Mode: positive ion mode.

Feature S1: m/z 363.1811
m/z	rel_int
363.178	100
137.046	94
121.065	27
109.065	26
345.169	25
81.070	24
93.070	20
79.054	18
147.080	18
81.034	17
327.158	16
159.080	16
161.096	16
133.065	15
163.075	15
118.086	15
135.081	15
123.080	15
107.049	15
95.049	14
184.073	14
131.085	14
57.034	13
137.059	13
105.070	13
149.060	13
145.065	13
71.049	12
Likely formula C20H26O6 ([M+H]+, ion C20H27O6+). tR 188 s.

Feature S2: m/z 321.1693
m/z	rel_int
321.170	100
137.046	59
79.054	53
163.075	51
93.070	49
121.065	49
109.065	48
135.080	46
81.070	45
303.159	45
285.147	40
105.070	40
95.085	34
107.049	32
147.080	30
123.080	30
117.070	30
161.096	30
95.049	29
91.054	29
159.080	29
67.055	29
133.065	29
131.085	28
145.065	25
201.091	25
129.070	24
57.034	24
Mass differences fit H2O to 303.159, 2 H2O to 285.147. Likely formula C18H24O5 ([M+H]+, ion C18H25O5+). This scan alone may not settle the call. tR 188 s.
Structure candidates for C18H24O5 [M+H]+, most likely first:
  CC(=O)C1=C(O)C(O)(C(=O)CC=C(C)C)C(CC=C(C)C)C1=O (0.44)
  other (0.56)

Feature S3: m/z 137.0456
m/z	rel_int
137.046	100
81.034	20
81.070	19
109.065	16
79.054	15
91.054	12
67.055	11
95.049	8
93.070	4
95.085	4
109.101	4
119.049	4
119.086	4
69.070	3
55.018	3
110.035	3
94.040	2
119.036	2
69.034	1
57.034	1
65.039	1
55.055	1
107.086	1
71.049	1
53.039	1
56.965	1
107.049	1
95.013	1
Mass differences fit HCN to 110.035, HNCO to 94.040. Ion formula C5H5N4O+; adduct and structure open. tR 190 s.

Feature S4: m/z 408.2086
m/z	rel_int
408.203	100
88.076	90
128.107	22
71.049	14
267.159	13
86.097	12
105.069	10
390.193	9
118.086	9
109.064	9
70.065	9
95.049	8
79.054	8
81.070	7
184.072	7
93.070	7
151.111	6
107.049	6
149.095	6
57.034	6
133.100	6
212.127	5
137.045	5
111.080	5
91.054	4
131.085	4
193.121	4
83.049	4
Low-mass fragments fit 128.107 C7H14NO+, 109.064 C7H9O+, 95.049 C6H7O+, 88.076 C4H10NO+, 86.097 C5H12N+, 79.054 C6H7+, 71.049 C4H7O+, 70.065 C4H8N+. Formula: undetermined. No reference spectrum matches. tR 192 s.

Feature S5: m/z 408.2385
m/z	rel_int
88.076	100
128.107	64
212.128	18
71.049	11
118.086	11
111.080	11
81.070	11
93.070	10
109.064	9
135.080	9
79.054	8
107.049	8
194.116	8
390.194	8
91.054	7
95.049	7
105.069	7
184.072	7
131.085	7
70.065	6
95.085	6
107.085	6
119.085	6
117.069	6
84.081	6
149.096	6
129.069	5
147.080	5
Tentative composition C22H34NO6+. tR 197 s.

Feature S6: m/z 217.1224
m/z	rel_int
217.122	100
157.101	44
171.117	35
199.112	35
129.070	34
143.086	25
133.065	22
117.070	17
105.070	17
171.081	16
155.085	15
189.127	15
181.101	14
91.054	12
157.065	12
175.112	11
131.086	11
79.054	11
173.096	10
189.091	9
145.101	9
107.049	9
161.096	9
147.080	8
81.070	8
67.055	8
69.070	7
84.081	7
Mass differences fit H2O to 199.112, CH2O2 to 171.117, C2H6O to 171.081, C2H4O2 to 157.101. Low-mass fragments fit 171.117 C13H15+, 157.101 C12H13+, 155.085 C12H11+, 143.086 C11H11+, 129.070 C10H9+, 117.070 C9H9+, 105.070 C8H9+, 91.054 C7H7+. Possible markers: 91.054 (benzyl or tropylium). Formula: undetermined. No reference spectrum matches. tR 198 s.

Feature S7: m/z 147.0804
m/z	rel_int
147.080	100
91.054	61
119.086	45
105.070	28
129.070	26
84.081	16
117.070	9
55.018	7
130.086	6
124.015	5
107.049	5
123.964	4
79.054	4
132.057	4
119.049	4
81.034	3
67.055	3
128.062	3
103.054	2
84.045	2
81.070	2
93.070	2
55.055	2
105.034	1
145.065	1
Mass differences fit H2O to 129.070, CO to 119.086, CH2O to 117.070, C2H2O to 105.070. Low-mass fragments fit 129.070 C10H9+, 119.086 C9H11+, 117.070 C9H9+, 107.049 C7H7O+, 105.070 C8H9+, 91.054 C7H7+, 84.081 C5H10N+, 55.018 C3H3O+. Possible markers: 91.054 (benzyl or tropylium), 84.081 (lysine or pipecolate immonium). Formula: undetermined. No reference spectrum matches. tR 198 s.

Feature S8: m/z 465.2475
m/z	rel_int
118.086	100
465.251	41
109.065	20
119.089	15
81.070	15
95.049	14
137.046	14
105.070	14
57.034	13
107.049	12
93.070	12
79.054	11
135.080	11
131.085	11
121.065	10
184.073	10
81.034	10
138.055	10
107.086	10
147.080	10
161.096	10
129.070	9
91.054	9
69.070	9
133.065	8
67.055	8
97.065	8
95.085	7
Fragment formulas: 109.065 C7H9O+, 95.049 C6H7O+, 81.070 C6H9+. Tentative composition C25H37O8+. tR 201 s.

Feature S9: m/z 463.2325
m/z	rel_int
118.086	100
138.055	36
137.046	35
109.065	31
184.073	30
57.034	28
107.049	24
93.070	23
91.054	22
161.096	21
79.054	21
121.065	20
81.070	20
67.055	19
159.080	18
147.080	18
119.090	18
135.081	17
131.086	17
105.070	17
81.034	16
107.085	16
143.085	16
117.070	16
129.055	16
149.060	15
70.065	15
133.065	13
Low-mass fragments fit 138.055 C7H8NO2+, 137.046 C5H5N4O+, 118.086 C5H12NO2+, 109.065 C7H9O+, 107.049 C7H7O+, 93.070 C7H9+, 91.054 C7H7+, 57.034 C3H5O+. Possible markers: 91.054 (benzyl or tropylium). Formula: undetermined. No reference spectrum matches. tR 201 s.

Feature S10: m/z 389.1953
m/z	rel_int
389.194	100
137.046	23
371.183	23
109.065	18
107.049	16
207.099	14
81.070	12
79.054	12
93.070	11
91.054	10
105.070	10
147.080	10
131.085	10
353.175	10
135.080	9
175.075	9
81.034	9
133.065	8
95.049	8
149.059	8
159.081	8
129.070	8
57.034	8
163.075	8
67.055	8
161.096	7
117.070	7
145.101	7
Mass differences fit 2 H2O to 353.175. Low-mass fragments fit 137.046 C5H5N4O+, 109.065 C7H9O+, 107.049 C7H7O+, 105.070 C8H9+, 93.070 C7H9+, 91.054 C7H7+, 81.070 C6H9+, 79.054 C6H7+. Possible markers: 91.054 (benzyl or tropylium). Formula: undetermined. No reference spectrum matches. tR 201 s.

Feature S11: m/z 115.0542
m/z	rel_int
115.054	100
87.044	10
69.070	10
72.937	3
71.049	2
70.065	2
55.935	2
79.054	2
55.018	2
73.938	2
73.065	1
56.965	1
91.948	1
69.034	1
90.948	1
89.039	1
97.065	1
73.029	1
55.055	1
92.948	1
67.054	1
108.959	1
Likely inorganic or metal-containing ion. This scan alone may not settle the call. tR 202 s.

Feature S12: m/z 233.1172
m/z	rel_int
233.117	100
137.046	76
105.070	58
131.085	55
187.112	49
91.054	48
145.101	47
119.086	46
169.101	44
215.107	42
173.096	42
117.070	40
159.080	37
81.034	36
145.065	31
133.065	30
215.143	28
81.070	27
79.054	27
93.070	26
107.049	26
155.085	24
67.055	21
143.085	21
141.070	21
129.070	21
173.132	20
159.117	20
Mass differences fit H2O to 215.107, CH2O2 to 187.112, C2H4O2 to 173.096, CH2O2 + H2O to 169.101. Ion formula C14H17O3+; adduct and structure open. tR 204 s.

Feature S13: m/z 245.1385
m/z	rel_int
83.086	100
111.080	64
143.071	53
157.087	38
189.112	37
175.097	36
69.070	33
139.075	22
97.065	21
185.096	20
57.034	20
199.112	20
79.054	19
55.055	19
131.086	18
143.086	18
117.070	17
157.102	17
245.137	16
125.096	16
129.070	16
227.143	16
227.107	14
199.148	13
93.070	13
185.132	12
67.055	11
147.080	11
Mass differences fit C6H10O5 to 83.086. Fragments: 143.071 C7H11O3+, 111.080 C7H11O+, 83.086 C6H11+. Likely formula C12H20O5 ([M+H]+, ion C12H21O5+). tR 205 s.
Structure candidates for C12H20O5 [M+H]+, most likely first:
  O=C(O)CCCCCCC(=O)OCC=CCO (in silico) (0.14)
  O=C(O)CCCCCCCC(=O)OCC1CO1 (in silico) (0.06)
  other (0.80)

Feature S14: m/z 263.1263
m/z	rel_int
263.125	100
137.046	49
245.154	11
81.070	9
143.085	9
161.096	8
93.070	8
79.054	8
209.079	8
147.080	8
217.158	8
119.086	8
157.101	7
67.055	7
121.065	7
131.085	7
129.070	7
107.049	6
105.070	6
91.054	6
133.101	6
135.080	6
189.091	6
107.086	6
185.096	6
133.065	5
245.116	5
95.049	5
Mass differences fit H2O to 245.116. Tentative composition C13H20NaO4+. Another ion of the same compound would help confirm this. tR 207 s.

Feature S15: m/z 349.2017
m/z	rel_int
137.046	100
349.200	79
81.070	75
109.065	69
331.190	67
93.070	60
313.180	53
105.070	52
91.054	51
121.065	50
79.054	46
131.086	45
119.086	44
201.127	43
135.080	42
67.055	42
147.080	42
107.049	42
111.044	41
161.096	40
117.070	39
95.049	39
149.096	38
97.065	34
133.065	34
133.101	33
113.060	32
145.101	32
Mass differences fit 2 H2O to 313.180. Likely formula C20H28O5 ([M+H]+, ion C20H29O5+). tR 209 s.

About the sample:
Source given for the study: environmental samples
Mass spectrometer: Q Exactive
Method: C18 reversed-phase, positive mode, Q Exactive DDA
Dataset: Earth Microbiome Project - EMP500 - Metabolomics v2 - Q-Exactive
